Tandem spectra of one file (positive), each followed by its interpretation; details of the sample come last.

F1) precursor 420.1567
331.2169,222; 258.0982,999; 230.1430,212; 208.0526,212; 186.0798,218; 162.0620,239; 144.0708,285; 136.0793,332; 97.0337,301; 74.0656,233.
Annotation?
Ranked ion formulas (unconfirmed): C21H24F2N3O2S+ (score 0.10, explains 86%). RT = 45 s

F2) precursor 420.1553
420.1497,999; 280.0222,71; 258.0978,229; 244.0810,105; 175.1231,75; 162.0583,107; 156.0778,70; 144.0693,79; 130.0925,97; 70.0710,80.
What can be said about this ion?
Ranked ion formulas (unconfirmed): C21H21F3N3O3+ (score 0.90, explains 82%). If right, neutral C21H20F3N3O3, [M+H]+. Assuming C21H21F3N3O3+: peaks explained: 280.0222 C13H5F3NO3+, 244.0810 C11H12F2NO3+, 175.1231 C11H15N2+, 162.0583 C6H9FNO3+. RT = 47 s

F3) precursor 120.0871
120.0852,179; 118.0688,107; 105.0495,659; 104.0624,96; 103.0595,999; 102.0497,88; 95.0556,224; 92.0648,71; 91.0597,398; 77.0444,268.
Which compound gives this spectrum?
Neutral losses: NH3 to 103.0595. RT = 52 s

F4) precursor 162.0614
162.0594,627 (C6H12NO2S+ (precursor)); 144.0510,510; 134.0645,696 (C5H12NOS+ loss of CO); 133.0564,278; 117.0609,213; 116.0544,999 (C5H10NS+ loss of CH2O2); 107.0539,266 (C4H11OS+ loss of C2HNO); 106.0695,258 (C4H12NS+ loss of C2O2); 105.0506,245; 89.0442,502.
Best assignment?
Ion C6H12NO2S+, likely [M+H]+ of C6H11NO2S; structure open. RT = 52 s

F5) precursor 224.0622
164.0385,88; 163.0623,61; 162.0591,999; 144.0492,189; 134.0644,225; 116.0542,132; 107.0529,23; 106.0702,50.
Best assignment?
No confident match or formula. RT = 60 s

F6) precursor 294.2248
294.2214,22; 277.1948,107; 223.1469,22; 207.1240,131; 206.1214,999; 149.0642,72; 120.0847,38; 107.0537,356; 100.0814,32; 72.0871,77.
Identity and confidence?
Ranked ion formulas (unconfirmed): C13H32N3O2S+ (score 0.31, explains 69%). RT = 71 s

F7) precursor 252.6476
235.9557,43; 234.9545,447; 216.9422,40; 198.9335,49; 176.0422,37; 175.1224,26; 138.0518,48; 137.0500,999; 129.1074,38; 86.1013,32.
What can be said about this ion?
Likely inorganic or metal-containing ion. A better scan would help confirm this. RT = 75 s

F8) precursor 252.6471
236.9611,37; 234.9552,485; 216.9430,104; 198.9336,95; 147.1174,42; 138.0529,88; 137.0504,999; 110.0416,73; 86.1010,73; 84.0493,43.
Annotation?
Likely inorganic or metal-containing ion. A better scan would help confirm this. RT = 77 s

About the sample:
Organism or sample type: Mus musculus
MS platform: impact
Health: healthy
Material: feces
Infection phase: post
Treatment: uninfected control
Time: day 21 post-infection
Method: LC-MS C18 positive ESI, maXis Impact
Latitude and longitude as deposited: 32.84 N, 117.26 W
Extract: 50% methanol
